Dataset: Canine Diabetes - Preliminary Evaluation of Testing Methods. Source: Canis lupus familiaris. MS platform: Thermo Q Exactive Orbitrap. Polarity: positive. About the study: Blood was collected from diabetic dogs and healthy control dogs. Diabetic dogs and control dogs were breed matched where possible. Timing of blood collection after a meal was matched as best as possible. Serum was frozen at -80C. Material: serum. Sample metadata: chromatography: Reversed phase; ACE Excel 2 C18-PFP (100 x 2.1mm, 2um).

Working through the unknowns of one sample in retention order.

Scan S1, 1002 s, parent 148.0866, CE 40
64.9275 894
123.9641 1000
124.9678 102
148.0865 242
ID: Composition C8H10N3+; not identified further. This ion alone may not settle the call. Much of the strong signal is not assigned to this ion.

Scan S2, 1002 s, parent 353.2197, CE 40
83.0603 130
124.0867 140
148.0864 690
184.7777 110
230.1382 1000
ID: Ion formula probably C18H25N8+.

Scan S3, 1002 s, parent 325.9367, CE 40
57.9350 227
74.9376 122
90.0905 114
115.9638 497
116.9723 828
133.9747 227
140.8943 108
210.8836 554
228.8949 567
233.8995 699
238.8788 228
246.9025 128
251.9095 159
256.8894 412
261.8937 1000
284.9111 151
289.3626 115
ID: Reads as inorganic or metal-containing ion.

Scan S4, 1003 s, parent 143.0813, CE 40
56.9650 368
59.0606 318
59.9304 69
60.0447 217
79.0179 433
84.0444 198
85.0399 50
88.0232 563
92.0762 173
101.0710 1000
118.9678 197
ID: Likely formula C6H10N2O2 ([M+H]+, ion C6H11N2O2+).
Fragment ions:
101.0710 C4H9N2O+
85.0399 C3H5N2O+
84.0444 C4H6NO+
79.0179 C5H3O+
60.0447 C2H6NO+
59.0606 C2H7N2+
Structure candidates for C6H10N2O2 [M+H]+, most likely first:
N-[(Z)-2-acetamidoethenyl]acetamide, CC(=O)NC=CNC(C)=O, p=21%
CC(=O)N=C(C)NC(C)=O (in silico), p=5%
CC(=O)N1CCN1C(C)=O (in silico), p=5%
none of these, p=69%

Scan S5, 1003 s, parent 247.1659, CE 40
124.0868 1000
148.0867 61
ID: Ion formula probably C12H19N6+.
Fragment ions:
148.0867 C8H10N3+
124.0868 C6H10N3+

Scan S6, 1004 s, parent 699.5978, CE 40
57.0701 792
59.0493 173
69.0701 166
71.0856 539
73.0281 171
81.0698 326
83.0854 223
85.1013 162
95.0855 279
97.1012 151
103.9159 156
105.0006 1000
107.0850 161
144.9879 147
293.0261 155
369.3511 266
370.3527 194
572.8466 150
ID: Unknown.

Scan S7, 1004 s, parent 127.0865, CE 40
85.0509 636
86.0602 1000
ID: Composition C6H11N2O+; not identified further. A better scan would help confirm this.
Fragment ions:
86.0602 C4H8NO+

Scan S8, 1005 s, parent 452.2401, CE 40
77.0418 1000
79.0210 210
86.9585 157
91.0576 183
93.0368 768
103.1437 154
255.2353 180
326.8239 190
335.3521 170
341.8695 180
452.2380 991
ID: Tentative formulas, best first: C28H35FNOS+ (score 0.25, explains 61%).
